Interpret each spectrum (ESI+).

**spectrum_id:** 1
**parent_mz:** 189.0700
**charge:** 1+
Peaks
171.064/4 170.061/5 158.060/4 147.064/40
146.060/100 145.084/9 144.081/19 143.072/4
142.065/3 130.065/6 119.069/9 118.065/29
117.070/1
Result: Formula: undetermined. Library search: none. It comes off at 49 s.

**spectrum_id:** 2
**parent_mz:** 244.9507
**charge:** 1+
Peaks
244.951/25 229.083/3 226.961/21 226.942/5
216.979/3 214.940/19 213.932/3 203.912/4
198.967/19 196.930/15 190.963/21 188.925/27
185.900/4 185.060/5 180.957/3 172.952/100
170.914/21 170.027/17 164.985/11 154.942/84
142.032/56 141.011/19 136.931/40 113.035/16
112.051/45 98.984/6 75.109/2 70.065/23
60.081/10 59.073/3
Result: Reads as inorganic or metal-containing ion. It comes off at 19 s.

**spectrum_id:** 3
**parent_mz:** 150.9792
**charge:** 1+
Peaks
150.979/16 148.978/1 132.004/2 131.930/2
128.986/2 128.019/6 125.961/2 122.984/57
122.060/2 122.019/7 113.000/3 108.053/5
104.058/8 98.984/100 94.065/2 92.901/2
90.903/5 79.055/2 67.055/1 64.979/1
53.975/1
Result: The ion is C3H4O5P+. It comes off at 28 s.

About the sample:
Source: Mus musculus
MS platform: Q Exactive
Preparation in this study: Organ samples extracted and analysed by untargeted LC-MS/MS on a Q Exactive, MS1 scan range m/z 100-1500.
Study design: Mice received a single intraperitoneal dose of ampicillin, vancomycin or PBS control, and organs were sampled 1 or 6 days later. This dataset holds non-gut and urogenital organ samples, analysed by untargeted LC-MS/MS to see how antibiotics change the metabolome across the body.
Sample metadata: material: heart; sex: female
Title: ABX 3D Mouse Plates 22-28
Keywords: 3DMouse
